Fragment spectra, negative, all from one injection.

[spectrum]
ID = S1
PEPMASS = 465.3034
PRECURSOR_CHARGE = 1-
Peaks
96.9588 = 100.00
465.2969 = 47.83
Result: Tentatively cholesterol sulfate, CC(C)CCCC(C)C1CCC2C3CC=C4CC(OS(=O)(=O)O)CCC4(C)C3CCC12C (C27H46O4S, [M-H]-). Estimated probability 0.50.
Assigned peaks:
- 96.9588 HO4S-
- 465.2969 C27H45O4S- precursor
Chance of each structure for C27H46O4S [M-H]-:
- cholesterol sulfate, CC(C)CCCC(C)C1CCC2C3CC=C4CC(OS(=O)(=O)O)CCC4(C)C3CCC12C (0.50)
- CC(CCC(C)(C)C)C1CCC2C3CC=C4CC(OS(=O)(=O)O)CCC4(C)C3CCC12C (0.11)
- CC(C)CCCC(C)C1CC2C3CC=C4CC(OS(=O)(=O)O)CCC4(C)C3CCC2(C)C1 (0.04)
- none of these (0.35)

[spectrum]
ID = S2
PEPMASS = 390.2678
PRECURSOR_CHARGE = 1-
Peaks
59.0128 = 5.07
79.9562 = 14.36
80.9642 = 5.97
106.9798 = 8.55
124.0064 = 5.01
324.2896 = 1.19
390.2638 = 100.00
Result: Tentatively Tau-C18:0, CCCCCCCCCCCCCCCCCC(=O)NCCS(=O)(=O)O or a related isomer (C20H41NO4S, [M-H]-). Estimated probability 0.59.
Assigned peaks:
- 59.0128 C2H3O2-
- 80.9642 HO3S-
- 106.9798 C2H3O3S-
- 124.0064 C2H6NO3S-
- 324.2896 C20H38NO2-
- 390.2638 C20H40NO4S- precursor
Chance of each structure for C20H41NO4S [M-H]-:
- Tau-C18:0, CCCCCCCCCCCCCCCCCC(=O)NCCS(=O)(=O)O (0.59)
- none of these (0.41)

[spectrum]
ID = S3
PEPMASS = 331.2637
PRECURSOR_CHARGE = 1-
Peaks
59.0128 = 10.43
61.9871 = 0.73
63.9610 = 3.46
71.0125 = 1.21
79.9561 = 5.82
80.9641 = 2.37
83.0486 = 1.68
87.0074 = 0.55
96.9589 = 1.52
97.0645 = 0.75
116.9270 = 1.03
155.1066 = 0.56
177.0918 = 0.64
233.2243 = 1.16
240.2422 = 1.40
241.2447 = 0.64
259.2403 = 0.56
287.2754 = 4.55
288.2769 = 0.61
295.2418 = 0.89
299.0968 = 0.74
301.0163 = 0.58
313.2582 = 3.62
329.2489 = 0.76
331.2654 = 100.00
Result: Fragments with one fitting formula: 155.1066 C9H15O2-, 87.0074 C3H3O3-, 59.0128 C2H3O2-. Formula: undetermined. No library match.

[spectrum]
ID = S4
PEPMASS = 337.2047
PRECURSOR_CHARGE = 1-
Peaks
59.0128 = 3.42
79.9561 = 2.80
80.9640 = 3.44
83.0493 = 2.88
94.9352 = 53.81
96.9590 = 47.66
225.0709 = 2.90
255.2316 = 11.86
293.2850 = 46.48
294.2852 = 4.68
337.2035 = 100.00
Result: C16H33O5S-; most likely C16H34O5S as [M-H]-. No structure assigned.

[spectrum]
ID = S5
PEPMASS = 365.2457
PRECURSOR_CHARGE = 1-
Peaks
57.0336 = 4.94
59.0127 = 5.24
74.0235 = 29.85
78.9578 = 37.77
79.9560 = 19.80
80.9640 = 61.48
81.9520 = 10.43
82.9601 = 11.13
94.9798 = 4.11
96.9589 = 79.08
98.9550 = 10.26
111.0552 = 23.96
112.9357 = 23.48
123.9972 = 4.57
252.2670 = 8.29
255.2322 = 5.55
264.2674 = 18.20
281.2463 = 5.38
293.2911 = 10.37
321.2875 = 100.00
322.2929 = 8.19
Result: Fragments with one fitting formula: 111.0552 C5H7N2O-, 74.0235 C2H4NO2-, 59.0127 C2H3O2-. Possible markers: 74.0235 (glycinate). Formula: undetermined. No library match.

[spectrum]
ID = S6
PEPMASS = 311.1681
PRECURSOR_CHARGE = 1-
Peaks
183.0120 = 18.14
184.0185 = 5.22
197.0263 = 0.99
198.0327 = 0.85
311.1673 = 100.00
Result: Tentative composition C17H27O3S-. The call may need more than this one scan.

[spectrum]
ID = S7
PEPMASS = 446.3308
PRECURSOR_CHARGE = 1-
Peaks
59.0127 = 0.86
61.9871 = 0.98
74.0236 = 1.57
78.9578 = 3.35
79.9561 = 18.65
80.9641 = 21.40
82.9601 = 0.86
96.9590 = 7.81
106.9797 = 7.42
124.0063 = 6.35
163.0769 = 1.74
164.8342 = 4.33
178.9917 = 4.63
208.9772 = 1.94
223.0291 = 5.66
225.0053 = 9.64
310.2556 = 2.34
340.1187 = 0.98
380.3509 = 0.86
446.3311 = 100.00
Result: Tentative formulas, best first: C24H48NO4S- (score 0.82, explains 72%). Top candidate: [M-H]- of C24H49NO4S. Assuming C24H48NO4S-: fragments: 380.3509 C24H46NO2-, 310.2556 C19H36NS-, 124.0063 C2H6NO3S-, 106.9797 C2H3O3S-, 96.9590 HO4S-, 80.9641 HO3S-, 74.0236 C2H4NO2-, 59.0127 C2H3O2-. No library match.

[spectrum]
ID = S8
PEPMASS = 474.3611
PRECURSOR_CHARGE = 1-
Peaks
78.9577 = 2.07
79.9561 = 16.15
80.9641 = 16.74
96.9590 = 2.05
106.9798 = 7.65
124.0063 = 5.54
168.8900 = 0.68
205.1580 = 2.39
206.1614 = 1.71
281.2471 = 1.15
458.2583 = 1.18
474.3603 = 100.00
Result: Tentatively N-tetracosanoyl-taurine, CCCCCCCCCCCCCCCCCCCCCCCC(=O)NCCS(=O)(=O)O or a related isomer (C26H53NO4S, [M-H]-). Class: Fatty Acyls. Estimated probability 0.63.
Assigned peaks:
- 80.9641 HO3S-
- 96.9590 HO4S-
- 106.9798 C2H3O3S-
- 124.0063 C2H6NO3S-
- 205.1580 C14H21O-
- 281.2471 C18H33O2-
- 474.3603 C26H52NO4S- precursor
Chance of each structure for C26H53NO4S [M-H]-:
- N-tetracosanoyl-taurine, CCCCCCCCCCCCCCCCCCCCCCCC(=O)NCCS(=O)(=O)O (0.63)
- none of these (0.37)

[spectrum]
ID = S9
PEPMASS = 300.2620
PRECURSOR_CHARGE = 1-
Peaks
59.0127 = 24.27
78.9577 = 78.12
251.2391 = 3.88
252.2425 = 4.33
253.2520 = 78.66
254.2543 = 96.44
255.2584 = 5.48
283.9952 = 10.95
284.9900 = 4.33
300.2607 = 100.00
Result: Neutral losses: CH2O2 to 254.2543. Fragments with one fitting formula: 59.0127 C2H3O2-. Formula: undetermined. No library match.

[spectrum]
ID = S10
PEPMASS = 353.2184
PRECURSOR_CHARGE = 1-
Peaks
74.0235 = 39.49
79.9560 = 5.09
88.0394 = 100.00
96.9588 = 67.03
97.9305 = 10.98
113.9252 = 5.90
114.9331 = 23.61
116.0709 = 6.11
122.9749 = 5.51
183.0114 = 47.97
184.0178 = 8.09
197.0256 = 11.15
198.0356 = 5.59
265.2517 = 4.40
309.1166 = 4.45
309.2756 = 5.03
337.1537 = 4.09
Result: Fragments with one fitting formula: 116.0709 C5H10NO2-, 88.0394 C3H6NO2-, 74.0235 C2H4NO2-. Possible markers: 74.0235 (glycinate). Formula: undetermined. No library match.

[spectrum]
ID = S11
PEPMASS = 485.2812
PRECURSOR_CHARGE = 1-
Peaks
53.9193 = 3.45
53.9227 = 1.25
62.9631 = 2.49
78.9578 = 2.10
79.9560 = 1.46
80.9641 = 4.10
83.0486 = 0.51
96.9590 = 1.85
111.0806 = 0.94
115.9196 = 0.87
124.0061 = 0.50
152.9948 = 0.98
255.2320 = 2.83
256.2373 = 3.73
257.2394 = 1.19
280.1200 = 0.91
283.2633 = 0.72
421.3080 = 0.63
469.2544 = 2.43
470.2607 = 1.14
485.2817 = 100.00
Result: Tentative composition C29H42O4P-.

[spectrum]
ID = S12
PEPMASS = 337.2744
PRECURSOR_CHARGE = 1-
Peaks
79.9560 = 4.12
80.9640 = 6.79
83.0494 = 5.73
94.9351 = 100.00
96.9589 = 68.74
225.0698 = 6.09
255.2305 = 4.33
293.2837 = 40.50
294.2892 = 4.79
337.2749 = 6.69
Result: Tentative composition C21H37O3-.

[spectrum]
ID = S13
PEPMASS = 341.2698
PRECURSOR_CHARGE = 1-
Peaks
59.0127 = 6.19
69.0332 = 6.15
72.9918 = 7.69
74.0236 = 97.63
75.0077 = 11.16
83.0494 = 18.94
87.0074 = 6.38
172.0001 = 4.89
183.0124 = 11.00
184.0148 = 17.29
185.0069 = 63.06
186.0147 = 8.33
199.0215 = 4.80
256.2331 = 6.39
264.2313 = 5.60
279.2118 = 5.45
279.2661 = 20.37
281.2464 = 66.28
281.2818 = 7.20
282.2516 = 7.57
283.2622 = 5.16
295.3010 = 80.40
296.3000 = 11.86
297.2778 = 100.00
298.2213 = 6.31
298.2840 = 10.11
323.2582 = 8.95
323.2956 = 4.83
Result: The ion is C20H37O4-.

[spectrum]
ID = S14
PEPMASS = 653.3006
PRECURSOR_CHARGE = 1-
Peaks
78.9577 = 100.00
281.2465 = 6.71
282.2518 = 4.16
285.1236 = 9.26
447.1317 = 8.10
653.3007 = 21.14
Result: Tentative composition C33H51O9P2-. Estimated probability 0.64.
Assigned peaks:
- 78.9577 O3P-
- 281.2465 C18H33O2-
- 285.1236 C14H22O4P-
- 447.1317 C19H29O8P2-
- 653.3007 C33H51O9P2- precursor

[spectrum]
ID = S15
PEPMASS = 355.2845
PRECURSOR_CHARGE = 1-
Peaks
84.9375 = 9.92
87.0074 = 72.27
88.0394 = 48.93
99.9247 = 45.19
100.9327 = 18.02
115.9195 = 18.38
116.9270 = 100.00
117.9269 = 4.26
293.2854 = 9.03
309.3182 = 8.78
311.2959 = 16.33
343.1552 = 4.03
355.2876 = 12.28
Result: The ion is C21H39O4-. A better scan would help confirm this. Some main peaks are unassigned, so the spectrum may be mixed.

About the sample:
Study organism: Rattus norvegicus
Acquired on: Thermo Q Exactive HF-X Orbitrap
Method: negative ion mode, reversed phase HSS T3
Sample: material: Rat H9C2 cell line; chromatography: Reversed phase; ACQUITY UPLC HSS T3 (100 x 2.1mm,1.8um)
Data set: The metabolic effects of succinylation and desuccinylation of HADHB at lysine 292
